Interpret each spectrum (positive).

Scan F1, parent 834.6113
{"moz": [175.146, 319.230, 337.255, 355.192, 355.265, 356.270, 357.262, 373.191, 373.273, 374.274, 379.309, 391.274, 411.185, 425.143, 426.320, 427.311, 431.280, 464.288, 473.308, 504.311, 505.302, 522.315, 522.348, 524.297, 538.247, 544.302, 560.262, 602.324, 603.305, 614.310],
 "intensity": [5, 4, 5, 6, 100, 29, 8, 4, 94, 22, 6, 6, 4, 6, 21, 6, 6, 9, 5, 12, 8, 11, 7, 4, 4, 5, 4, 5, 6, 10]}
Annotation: Best ion formula, uncertain: C48H84NO10+. Confidence 0.56. Observed at 299 s.
Peak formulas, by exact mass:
- 175.146 C13H19+
- 355.192 C22H27O4+
- 355.265 C24H35O2+
- 357.262 C20H37O5+
- 373.191 C29H25+
- 373.273 C24H37O3+
- 425.143 C20H25O10+
- 426.320 C24H44NO5+
- 431.280 C26H39O5+
- 464.288 C22H42NO9+
- 473.308 C25H45O8+
- 505.302 C25H45O10+

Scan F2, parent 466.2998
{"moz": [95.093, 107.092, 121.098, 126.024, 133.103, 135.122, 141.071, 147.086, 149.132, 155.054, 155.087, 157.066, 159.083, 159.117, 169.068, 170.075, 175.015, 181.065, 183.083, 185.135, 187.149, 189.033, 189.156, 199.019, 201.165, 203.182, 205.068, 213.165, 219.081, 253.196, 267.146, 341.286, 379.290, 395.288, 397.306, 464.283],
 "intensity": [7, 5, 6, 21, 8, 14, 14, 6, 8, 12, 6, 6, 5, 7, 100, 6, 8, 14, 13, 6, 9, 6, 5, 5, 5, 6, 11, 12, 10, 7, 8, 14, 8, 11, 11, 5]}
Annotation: [M+H-H2O]+ of C26H45NO5S; a weak lead is Taurolithocholic acid, CC(CCC(=O)NCCS(=O)(=O)O)C1CCC2C3CCC4CC(O)CCC4(C)C3CCC12C or something close to it. A better scan would help confirm this. Confidence 0.64. Observed at 321 s.
Possible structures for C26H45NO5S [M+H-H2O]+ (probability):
- Taurolithocholic acid, CC(CCC(=O)NCCS(=O)(=O)O)C1CCC2C3CCC4CC(O)CCC4(C)C3CCC12C (0.23)
- CC(CCC(=O)NCCS(=O)(=O)O)C1CCC2C3C(O)CC4CCCCC4(C)C3CCC12C (0.03)
- not listed (0.74)
Peak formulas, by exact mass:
- 141.071 C11H9+
- 149.132 C11H17+
- 155.087 C9H15S+
- 157.066 C11H9O+
- 159.083 C8H15OS+
- 159.117 C12H15+
- 169.068 C9H13OS+
- 181.065 C13H9O+
- 183.083 C10H15OS+
- 185.135 C11H21S+
- 203.182 C12H27S+
- 205.068 C12H13OS+

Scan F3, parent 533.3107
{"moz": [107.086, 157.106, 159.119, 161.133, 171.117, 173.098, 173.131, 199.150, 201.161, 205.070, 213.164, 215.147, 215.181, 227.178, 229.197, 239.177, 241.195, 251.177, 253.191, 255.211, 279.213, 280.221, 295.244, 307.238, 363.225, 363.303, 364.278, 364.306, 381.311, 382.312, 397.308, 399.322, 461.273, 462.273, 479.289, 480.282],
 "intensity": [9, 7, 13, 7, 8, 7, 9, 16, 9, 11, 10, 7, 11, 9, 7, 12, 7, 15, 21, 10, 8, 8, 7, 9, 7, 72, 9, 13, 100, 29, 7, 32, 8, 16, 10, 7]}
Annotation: Ion formula C27H49O8S+; adduct and structure open. Much of the strong signal is not assigned to this ion. Observed at 296 s.

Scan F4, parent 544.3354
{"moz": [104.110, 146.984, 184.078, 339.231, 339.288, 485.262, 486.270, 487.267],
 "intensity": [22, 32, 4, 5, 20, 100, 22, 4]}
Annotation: C26H52NNaO7P+; most likely C26H52NO7P as [M+Na]+. No structure assigned. Class: Glycerophospholipids. Confidence 0.92. Observed at 363 s.
Peak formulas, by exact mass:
- 146.984 C4H4O4P+
- 485.262 C23H43NaO7P+ loss of C3H9N

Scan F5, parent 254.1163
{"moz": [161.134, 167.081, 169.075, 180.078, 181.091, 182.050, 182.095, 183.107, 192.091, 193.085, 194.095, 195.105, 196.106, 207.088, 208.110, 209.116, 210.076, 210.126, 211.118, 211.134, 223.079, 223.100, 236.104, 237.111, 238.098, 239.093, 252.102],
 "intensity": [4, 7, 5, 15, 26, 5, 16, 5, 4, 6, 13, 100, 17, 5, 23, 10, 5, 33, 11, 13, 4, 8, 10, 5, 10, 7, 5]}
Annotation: C16H16NO2+; most likely C16H15NO2 as [M+H]+. No structure assigned. Confidence 0.83. Observed at 308 s.
Peak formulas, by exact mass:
- 182.095 C13H12N+ loss of C3H4O2
- 194.095 C14H12N+ loss of C2H4O2
- 208.110 C15H14N+ loss of CH2O2
- 210.126 C15H16N+ loss of CO2

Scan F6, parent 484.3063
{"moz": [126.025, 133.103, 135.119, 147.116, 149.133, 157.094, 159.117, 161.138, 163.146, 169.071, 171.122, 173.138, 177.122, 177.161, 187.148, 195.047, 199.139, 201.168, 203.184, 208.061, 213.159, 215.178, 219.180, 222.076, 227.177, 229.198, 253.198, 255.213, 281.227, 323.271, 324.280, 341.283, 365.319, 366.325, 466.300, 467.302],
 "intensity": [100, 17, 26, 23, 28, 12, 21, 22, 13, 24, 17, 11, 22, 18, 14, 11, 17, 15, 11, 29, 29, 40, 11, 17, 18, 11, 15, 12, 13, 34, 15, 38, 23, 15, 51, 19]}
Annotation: [M+H]+ of C26H45NO5S; best candidate, uncertain: Taurolithocholic acid, CC(CCC(=O)NCCS(=O)(=O)O)C1CCC2C3CCC4CC(O)CCC4(C)C3CCC12C. Class: Steroids and steroid derivatives. Confidence 0.54. Observed at 320 s.
Possible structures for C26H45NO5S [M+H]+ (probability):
- Taurolithocholic acid, CC(CCC(=O)NCCS(=O)(=O)O)C1CCC2C3CCC4CC(O)CCC4(C)C3CCC12C (0.54)
- CC(CCC(=O)NCCS(=O)(=O)O)C1CCC2C3CCC4CC(O)CCC4(C)C3CC(C)C12 (0.04)
- not listed (0.42)
Peak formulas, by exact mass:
- 133.103 C7H17S+
- 147.116 C11H15+
- 149.133 C11H17+
- 159.117 C12H15+
- 187.148 C14H19+
- 195.047 C10H11O2S+
- 201.168 C12H25S+
- 203.184 C12H27S+
- 208.061 C10H10NO4+
- 215.178 C16H23+
- 222.076 C11H12NO4+
- 227.177 C17H23+
- 229.198 C14H29S+
- 253.198 C16H29S+
- 255.213 C16H31S+
- 281.227 C18H33S+
- 323.271 C24H35+
- 341.283 C24H37O+
- 466.300 C26H44NO4S+ loss of H2O

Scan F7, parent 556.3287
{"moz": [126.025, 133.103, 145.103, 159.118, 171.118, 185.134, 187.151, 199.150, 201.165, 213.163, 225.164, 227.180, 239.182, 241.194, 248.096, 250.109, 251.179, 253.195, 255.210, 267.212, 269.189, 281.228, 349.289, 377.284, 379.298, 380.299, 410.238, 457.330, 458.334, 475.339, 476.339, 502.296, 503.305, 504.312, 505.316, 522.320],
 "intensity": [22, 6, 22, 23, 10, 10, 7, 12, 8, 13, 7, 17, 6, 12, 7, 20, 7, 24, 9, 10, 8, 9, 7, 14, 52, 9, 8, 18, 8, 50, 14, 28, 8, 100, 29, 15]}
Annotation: Ion formula C29H50NO7S+; adduct and structure open. Class: Steroids and steroid derivatives. Confidence 0.95. Observed at 289 s.
Peak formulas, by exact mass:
- 133.103 C7H17S+
- 145.103 C8H17S+
- 159.118 C9H19S+
- 171.118 C13H15+
- 187.151 C11H23S+
- 199.150 C12H23S+
- 201.165 C15H21+
- 213.163 C16H21+
- 225.164 C17H21+
- 239.182 C15H27S+
- 241.194 C18H25+
- 248.096 C10H18NO4S+
- 251.179 C19H23+
- 253.195 C19H25+
- 255.210 C19H27+
- 269.189 C19H25O+
- 379.298 C27H39O+
- 410.238 C22H36NO4S+
- 475.339 C29H47O5+ loss of H3NO2S
- 502.296 C29H44NO4S+ loss of 3 H2O
- 503.305 C26H47O7S+ loss of C3H3N

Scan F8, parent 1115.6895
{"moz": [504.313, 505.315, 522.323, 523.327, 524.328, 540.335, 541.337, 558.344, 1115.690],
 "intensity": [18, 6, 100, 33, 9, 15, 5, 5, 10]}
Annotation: Ion formula C58H103N2O14S2+; adduct and structure open. Much of the strong signal is not assigned to this ion. Observed at 293 s.

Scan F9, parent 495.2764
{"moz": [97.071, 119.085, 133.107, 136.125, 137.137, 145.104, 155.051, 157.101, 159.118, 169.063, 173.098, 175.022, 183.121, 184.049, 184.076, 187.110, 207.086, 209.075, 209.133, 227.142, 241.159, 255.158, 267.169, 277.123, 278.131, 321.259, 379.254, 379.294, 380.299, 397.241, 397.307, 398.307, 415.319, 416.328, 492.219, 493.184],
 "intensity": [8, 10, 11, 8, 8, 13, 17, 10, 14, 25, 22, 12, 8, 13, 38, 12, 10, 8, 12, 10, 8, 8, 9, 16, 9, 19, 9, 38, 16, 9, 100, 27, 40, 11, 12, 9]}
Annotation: Mass differences fit SO3 to 415.319. By mass alone: 157.101 C12H13+. No confident formula. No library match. Observed at 330 s.

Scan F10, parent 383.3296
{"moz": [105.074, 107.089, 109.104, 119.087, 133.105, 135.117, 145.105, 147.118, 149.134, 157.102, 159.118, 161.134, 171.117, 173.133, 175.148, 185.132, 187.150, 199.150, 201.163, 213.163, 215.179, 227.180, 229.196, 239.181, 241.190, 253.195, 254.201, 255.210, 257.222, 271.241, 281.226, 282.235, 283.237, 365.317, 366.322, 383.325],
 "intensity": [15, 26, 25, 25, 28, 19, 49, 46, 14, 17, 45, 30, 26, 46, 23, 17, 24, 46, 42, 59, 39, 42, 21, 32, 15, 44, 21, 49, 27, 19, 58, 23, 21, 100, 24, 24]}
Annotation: C27H43O+; most likely C27H46O3 as [M+H-2H2O]+. No structure assigned. Class: Steroids and steroid derivatives. Confidence 0.79. Observed at 328 s.
Possible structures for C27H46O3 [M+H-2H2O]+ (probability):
- CC(C)=CCCC(C)C1CCC2C3C(O)CC4CC(O)CCC4(C)C3CC(O)C12C (0.11)
- not listed (0.89)
Peak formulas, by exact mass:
- 135.117 C10H15+
- 157.102 C12H13+
- 171.117 C13H15+
- 173.133 C13H17+
- 175.148 C13H19+
- 185.132 C14H17+
- 199.150 C15H19+
- 201.163 C15H21+
- 213.163 C16H21+
- 215.179 C16H23+
- 227.180 C17H23+
- 229.196 C17H25+
- 239.181 C18H23+
- 253.195 C19H25+
- 255.210 C19H27+
- 271.241 C20H31+
- 281.226 C21H29+
- 365.317 C27H41+ loss of H2O

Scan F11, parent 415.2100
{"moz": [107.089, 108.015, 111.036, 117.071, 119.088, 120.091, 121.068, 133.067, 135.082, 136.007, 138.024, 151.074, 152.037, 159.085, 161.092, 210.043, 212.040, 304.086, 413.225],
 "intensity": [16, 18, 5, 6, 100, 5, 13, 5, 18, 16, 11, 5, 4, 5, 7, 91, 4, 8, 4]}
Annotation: Ion formula C24H31O6+; adduct and structure open. Much of the strong signal is not assigned to this ion. Observed at 324 s.

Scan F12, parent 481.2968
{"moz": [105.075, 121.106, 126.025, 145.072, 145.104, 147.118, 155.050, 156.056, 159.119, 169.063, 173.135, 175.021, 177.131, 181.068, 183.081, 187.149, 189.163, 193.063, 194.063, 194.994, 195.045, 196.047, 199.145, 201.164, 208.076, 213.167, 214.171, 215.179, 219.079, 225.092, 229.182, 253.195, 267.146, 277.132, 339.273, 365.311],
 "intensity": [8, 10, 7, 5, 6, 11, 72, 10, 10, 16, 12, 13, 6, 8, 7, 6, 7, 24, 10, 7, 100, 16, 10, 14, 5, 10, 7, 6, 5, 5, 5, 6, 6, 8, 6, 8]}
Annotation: C27H45O5S+; most likely C27H48O7S as [M+H-2H2O]+. No structure assigned. Class: Steroids and steroid derivatives. A better scan would help confirm this. Confidence 0.77. Observed at 322 s.
Peak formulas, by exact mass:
- 145.104 C8H17S+
- 147.118 C11H15+
- 155.050 C11H7O+
- 159.119 C9H19S+
- 169.063 C12H9O+
- 173.135 C10H21S+
- 175.021 C10H7OS+
- 177.131 C9H21OS+
- 181.068 C10H13OS+
- 183.081 C13H11O+
- 187.149 C14H19+
- 189.163 C14H21+
- 193.063 C14H9O+
- 195.045 C13H7O2+
- 201.164 C15H21+
- 213.167 C13H25S+
- 215.179 C16H23+
- 219.079 C16H11O+
- 253.195 C19H25+
- 339.273 C21H39OS+

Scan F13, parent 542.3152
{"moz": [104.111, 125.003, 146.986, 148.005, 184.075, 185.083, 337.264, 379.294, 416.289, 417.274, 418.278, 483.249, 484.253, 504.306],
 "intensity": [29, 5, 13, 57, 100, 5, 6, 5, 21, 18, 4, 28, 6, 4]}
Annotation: Ion formula C26H50NNaO7P+; adduct and structure open. Class: Glycerophospholipids. A better scan would help confirm this. Confidence 0.91. Observed at 345 s.
Peak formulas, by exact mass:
- 483.249 C23H41NaO7P+ loss of C3H9N

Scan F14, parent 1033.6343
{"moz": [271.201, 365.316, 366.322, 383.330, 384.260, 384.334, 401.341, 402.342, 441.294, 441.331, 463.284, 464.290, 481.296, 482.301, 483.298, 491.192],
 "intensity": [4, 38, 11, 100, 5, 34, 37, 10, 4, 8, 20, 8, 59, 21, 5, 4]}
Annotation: Best ion formula, uncertain: C54H97O14S2+. Confidence 0.57. Observed at 329 s.
Peak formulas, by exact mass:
- 365.316 C27H41+
- 441.331 C29H45O3+

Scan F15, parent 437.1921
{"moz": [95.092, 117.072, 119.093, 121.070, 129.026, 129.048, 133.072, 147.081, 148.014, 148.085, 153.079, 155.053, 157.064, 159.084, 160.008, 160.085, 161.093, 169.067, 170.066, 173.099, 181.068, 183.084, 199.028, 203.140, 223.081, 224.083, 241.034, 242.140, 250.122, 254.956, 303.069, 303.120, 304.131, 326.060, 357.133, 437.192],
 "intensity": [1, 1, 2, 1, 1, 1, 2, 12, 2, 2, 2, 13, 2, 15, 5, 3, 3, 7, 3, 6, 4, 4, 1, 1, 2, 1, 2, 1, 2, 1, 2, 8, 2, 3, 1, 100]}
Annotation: Best ion formula, uncertain: C24H30NaO6+. A better scan would help confirm this. Observed at 323 s.

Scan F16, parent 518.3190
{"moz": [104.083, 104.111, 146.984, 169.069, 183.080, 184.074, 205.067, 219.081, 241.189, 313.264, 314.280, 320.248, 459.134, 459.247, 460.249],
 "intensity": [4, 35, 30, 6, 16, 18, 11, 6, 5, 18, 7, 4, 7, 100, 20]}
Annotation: A weak lead: LPC 16:0, C24H50NO7P, [M+Na]+. Confidence 0.59. Observed at 354 s.
Peak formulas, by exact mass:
- 146.984 C4H4O4P+
- 183.080 C13H11O+
- 459.247 C21H41NaO7P+ loss of C3H9N

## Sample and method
Source given for the study: animalia
Instrument: maXis
Preparation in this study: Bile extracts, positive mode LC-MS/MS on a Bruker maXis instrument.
Material: bile
Method: positive mode LC-MS/MS, maXis
Data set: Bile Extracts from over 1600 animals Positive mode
